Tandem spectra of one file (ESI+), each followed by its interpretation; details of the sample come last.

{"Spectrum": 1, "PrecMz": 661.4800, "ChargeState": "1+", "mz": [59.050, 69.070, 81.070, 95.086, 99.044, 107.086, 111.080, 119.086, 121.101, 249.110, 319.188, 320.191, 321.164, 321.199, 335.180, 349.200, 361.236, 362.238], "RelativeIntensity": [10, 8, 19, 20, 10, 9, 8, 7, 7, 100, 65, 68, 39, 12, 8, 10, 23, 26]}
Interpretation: By mass alone: 119.086 C9H11+, 111.080 C7H11O+, 107.086 C8H11+, 99.044 C5H7O2+, 95.086 C7H11+, 81.070 C6H9+, 69.070 C5H9+, 59.050 C3H7O+. tR 450 s.

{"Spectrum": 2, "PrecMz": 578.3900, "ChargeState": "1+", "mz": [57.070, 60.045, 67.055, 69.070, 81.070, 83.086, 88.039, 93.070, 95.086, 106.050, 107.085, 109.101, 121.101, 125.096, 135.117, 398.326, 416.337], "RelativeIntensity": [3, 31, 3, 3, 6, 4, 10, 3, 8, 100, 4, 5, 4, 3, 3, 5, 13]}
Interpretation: Tentative formulas, best first: C29H56NO10+, score 0.60. Assuming C29H56NO10+: fragment formulas: 416.337 C23H46NO5+, 398.326 C23H44NO4+, 109.101 C8H13+, 107.085 C8H11+, 95.086 C7H11+, 81.070 C6H9+. Neutral losses: C6H10O5 to 416.337. tR 330 s.

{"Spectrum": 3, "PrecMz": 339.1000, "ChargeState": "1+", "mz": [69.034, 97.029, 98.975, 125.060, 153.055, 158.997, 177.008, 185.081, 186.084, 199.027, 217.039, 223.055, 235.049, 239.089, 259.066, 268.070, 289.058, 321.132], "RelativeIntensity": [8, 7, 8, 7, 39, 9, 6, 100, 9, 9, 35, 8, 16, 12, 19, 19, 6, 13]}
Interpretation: By mass alone: 153.055 C8H9O3+, 125.060 C7H9O2+, 97.029 C5H5O2+, 69.034 C4H5O+. tR 106 s.

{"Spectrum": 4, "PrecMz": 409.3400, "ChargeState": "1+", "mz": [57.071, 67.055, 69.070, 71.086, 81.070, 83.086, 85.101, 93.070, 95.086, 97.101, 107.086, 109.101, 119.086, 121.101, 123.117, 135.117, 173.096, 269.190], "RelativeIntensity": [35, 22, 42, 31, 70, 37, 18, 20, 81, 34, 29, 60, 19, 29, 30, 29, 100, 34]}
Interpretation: By mass alone: 123.117 C9H15+, 119.086 C9H11+, 109.101 C8H13+, 107.086 C8H11+, 97.101 C7H13+, 95.086 C7H11+, 93.070 C7H9+, 85.101 C6H13+, 83.086 C6H11+, 81.070 C6H9+, 71.086 C5H11+, 69.070 C5H9+, 67.055 C5H7+, 57.071 C4H9+. tR 368 s.

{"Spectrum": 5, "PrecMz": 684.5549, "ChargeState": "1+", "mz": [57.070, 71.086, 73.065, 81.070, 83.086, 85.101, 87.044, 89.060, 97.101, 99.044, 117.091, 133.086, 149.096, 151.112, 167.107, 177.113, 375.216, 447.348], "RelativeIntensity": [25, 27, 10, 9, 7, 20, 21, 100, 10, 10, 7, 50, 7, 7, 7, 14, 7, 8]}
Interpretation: By mass alone: 149.096 C10H13O+, 117.091 C6H13O2+, 99.044 C5H7O2+, 97.101 C7H13+, 89.060 C4H9O2+, 87.044 C4H7O2+, 85.101 C6H13+, 83.086 C6H11+, 81.070 C6H9+, 73.065 C4H9O+, 71.086 C5H11+, 57.070 C4H9+. Possible markers: 89.060 (polyethylene glycol unit). tR 373 s.

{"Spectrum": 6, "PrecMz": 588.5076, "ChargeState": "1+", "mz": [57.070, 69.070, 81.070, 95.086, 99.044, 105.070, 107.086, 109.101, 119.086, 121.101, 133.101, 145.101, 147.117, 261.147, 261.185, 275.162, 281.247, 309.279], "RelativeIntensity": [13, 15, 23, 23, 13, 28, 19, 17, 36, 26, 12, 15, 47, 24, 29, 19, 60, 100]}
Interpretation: By mass alone: 147.117 C11H15+, 145.101 C11H13+, 119.086 C9H11+, 109.101 C8H13+, 107.086 C8H11+, 105.070 C8H9+, 99.044 C5H7O2+, 95.086 C7H11+, 81.070 C6H9+, 69.070 C5H9+, 57.070 C4H9+. tR 428 s.

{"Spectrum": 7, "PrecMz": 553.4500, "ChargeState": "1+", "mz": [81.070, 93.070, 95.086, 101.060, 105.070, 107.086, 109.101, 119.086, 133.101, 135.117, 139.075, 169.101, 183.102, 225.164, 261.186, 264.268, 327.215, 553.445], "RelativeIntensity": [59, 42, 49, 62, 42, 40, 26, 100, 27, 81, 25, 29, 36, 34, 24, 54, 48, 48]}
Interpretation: By mass alone: 169.101 C13H13+, 119.086 C9H11+, 109.101 C8H13+, 107.086 C8H11+, 105.070 C8H9+, 101.060 C5H9O2+, 95.086 C7H11+, 93.070 C7H9+, 81.070 C6H9+. tR 380 s.

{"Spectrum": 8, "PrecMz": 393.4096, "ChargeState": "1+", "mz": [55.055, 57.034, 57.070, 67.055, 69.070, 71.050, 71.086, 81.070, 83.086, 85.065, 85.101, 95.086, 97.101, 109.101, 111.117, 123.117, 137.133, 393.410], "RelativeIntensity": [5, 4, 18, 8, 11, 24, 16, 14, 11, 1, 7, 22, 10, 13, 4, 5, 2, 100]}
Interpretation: Ion formula probably C27H53O+. Confidence 0.71. tR 456 s.
Fragment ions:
- 55.055: C4H7+
- 57.034: C3H5O+
- 57.070: C4H9+
- 67.055: C5H7+
- 69.070: C5H9+
- 71.050: C4H7O+
- 71.086: C5H11+
- 81.070: C6H9+
- 83.086: C6H11+
- 85.065: C5H9O+
- 85.101: C6H13+
- 95.086: C7H11+
- 97.101: C7H13+
- 109.101: C8H13+
- 111.117: C8H15+
- 123.117: C9H15+
- 137.133: C10H17+
- 393.410: C27H53O+ precursor
Chance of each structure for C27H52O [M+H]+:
- CCCCCCCCCCCCCCCCCCCCCCCC=CC(C)=O (in silico), p=0.08
- C=CCC(=O)CCCCCCCCCCCCCCCCCCCCCCC (in silico), p=0.03
- something else, p=0.89

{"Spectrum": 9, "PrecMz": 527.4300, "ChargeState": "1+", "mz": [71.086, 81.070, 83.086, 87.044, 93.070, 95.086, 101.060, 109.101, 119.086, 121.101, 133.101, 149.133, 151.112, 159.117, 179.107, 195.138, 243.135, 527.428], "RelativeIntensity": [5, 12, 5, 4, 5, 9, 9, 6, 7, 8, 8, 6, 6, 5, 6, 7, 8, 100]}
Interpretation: Tentative formulas, best first: C31H59O6+, score 0.87. If right, neutral C31H58O6, [M+H]+. Assuming C31H59O6+: main product ions: 195.138 C12H19O2+, 179.107 C11H15O2+, 159.117 C12H15+, 151.112 C10H15O+, 149.133 C11H17+, 119.086 C9H11+, 109.101 C8H13+, 101.060 C5H9O2+, 95.086 C7H11+, 93.070 C7H9+, 87.044 C4H7O2+, 83.086 C6H11+, 81.070 C6H9+, 71.086 C5H11+. tR 394 s.

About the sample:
Species: Homo sapiens
Instrument: Q Exactive
Clinical group: healthy
Method: C18 positive ESI, Q Exactive
Material: oral cavity
Extract: ethanol-water (9:1)
Project: Amerindians UrbanizationGradient
